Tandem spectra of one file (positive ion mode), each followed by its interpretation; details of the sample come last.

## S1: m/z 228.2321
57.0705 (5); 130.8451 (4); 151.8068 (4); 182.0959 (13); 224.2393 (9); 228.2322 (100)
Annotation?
Best ion formula, uncertain: C14H30NO+. This scan alone may not settle the call. RT = 0.2 min

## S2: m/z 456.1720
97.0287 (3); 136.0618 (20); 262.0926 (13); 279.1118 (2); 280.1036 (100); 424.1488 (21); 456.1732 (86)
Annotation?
By mass alone: 136.0618 C5H6N5+. Formula candidates: C18H26N5O9+ (score 0.13, explains 86%). RT = 0.3 min

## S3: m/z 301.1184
124.0394 (7) (C6H6NO2+ (C10H11NO2 lost)); 125.0430 (6); 185.0709 (9) (C11H9N2O+ (C5H8O3 lost)); 211.0864 (27) (C13H11N2O+ (C3H6O3 lost)); 235.0864 (5) (C15H11N2O+ (CH6O3 lost)); 239.0812 (26) (C14H11N2O2+ (C2H6O2 lost)); 247.0864 (8) (C16H11N2O+ (3 H2O lost)); 265.0969 (6) (C16H13N2O2+ (2 H2O lost)); 283.1073 (100) (C16H15N2O3+ (H2O lost)); 301.1152 (8)
Which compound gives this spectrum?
Tentatively 3,4,5-trihydroxy-1-(9H-pyrido[3,4-b]indol-1-yl)pentan-1-one, O=C(CC(O)C(O)CO)c1nccc2c1[nH]c1ccccc12 (C16H16N2O4, [M+H]+). Likely class: Harmala alkaloids. Estimated probability 0.64. RT = 0.3 min.
Candidates for C16H16N2O4 [M+H]+, with the chance of each: 3,4,5-trihydroxy-1-(9H-pyrido[3,4-b]indol-1-yl)pentan-1-one, O=C(CC(O)C(O)CO)c1nccc2c1[nH]c1ccccc12 64%; 3,4,5-trihydroxy-2-(9H-pyrido[3,4-b]indol-1-yl)pentanal, O=CC(c1nccc2c1[nH]c1ccccc12)C(O)C(O)CO 3%; other 33%

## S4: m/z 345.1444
69.0341 (4); 71.0497 (3); 97.0287 (8) (C5H5O2+); 127.0391 (3); 169.0759 (100) (C11H9N2+ (C7H12O5 lost)); 313.1179 (64); 327.0677 (5); 327.1335 (4); 345.1441 (94) (C18H21N2O5+ (precursor))
What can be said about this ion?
Ion C18H21N2O5+, likely [M+H]+ of C18H20N2O5; structure open. Estimated probability 0.88. RT = 0.3 min

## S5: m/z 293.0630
81.0341 (6) (C5H5O+); 109.0287 (27) (C6H5O2+ (C6H9NaO5 lost)); 149.0210 (80) (C6H6NaO3+ (C6H8O4 lost)); 157.0345 (4) (C3H9O7+ (C9H5Na lost)); 167.0317 (15) (C6H8NaO4+ (C6H6O3 lost)); 185.0293 (16); 203.0399 (7); 245.0419 (4) (C11H10NaO5+ (CH4O2 lost)); 275.0532 (7) (C12H12NaO6+ (H2O lost)); 293.0629 (100) (C12H14NaO7+ (precursor))
What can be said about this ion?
Ion C12H14NaO7+, likely [M+Na]+ of C12H14O7; structure open. Estimated probability 0.86. RT = 0.3 min.
Candidates for C12H14O7 [M+Na]+, with the chance of each: OCc1ccc(C(O)OC(O)c2ccc(CO)o2)o1 (in silico) 14%; OCc1ccc(C2OC3C4COC(O4)C(O)C3O2)o1 5%; other 81%

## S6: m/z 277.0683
81.0339 (7) (C5H5O+ (C7H9NaO5 lost)); 84.9605 (17); 97.0284 (8) (C5H5O2+ (C7H9NaO4 lost)); 109.0285 (9) (C6H5O2+ (C6H9NaO4 lost)); 149.0210 (100) (C6H6NaO3+ (C6H8O3 lost)); 159.0235 (9); 182.9962 (7); 201.0077 (13); 219.9974 (11) (C8H5NaO6+•); 277.0671 (11) (C12H14NaO6+ (precursor))
What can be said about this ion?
Best ion formula, uncertain: C12H14NaO6+. Estimated probability 0.73. RT = 0.3 min.
Candidates for C12H14O6 [M+Na]+, with the chance of each: OCc1ccc(COC(O)c2ccc(CO)o2)o1 18%; O=Cc1ccc(COC2C=CC(O)C(CO)O2)o1 (in silico) 3%; other 79%

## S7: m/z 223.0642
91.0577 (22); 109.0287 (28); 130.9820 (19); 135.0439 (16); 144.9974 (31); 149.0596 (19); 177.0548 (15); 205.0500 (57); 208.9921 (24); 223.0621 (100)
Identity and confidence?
Unknown. RT = 0.3 min

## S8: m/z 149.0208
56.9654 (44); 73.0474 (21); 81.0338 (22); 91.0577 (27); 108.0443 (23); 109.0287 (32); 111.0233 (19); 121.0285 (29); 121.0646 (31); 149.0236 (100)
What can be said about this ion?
By mass alone: 109.0287 C6H5O2+, 81.0338 C5H5O+. RT = 0.3 min

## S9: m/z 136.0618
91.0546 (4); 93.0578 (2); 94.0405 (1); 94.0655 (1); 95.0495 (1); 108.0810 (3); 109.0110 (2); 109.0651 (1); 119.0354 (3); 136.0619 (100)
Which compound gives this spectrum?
Composition C5H6N5+; not identified further. RT = 0.4 min

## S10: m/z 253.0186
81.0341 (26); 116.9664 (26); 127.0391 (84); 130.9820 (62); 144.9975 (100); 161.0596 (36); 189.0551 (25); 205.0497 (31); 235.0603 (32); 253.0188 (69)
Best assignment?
By mass alone: 127.0391 C6H7O3+, 81.0341 C5H5O+. RT = 0.4 min

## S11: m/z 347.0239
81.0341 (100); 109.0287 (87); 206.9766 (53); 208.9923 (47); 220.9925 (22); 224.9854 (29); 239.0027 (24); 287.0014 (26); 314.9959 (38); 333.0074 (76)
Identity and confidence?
By mass alone: 109.0287 C6H5O2+, 81.0341 C5H5O+. RT = 0.4 min

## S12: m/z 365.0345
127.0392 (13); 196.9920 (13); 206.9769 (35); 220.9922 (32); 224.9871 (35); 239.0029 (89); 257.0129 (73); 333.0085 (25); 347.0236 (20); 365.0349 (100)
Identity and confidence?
Mass differences fit H2O to 347.0236, CH4O to 333.0085. By mass alone: 127.0392 C6H7O3+. RT = 0.4 min

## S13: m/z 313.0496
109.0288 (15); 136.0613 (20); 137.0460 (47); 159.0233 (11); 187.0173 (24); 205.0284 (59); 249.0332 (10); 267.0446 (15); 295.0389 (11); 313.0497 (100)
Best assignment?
Mass differences fit H2O to 295.0389, CH2O2 to 267.0446, CH2O2 + H2O to 249.0332. By mass alone: 109.0288 C6H5O2+. RT = 0.4 min

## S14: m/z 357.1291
69.0342 (7) (C4H5O+); 97.0285 (18) (C5H5O2+); 107.0603 (6) (C6H7N2+); 127.0390 (10) (C6H7O3+); 135.0552 (22) (C7H7N2O+); 163.0500 (84) (C8H7N2O2+ (C7H14O6 lost)); 224.2528 (6); 307.0907 (19); 311.1253 (7) (C14H19N2O6+ (CH2O2 lost)); 339.1185 (100) (C15H19N2O7+ (H2O lost))
Annotation?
Best ion formula, uncertain: C15H21N2O8+. Estimated probability 0.82. RT = 0.4 min

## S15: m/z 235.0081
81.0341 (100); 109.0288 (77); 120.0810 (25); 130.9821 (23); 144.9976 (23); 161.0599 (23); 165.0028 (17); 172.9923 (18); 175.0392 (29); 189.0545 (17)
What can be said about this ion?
Formula candidates: C7H7O9+ (score 0.51, explains 45%). Assuming C7H7O9+: fragments: 165.0028 C4H5O7+, 130.9821 H3O8+. RT = 0.5 min

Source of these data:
The study covers: Botrytis cinerea, Bacillus subtilis
Acquired on: Q Exactive HF
Method: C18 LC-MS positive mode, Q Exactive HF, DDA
Data set: Botrytis-Bacillus - Interaction
MassIVE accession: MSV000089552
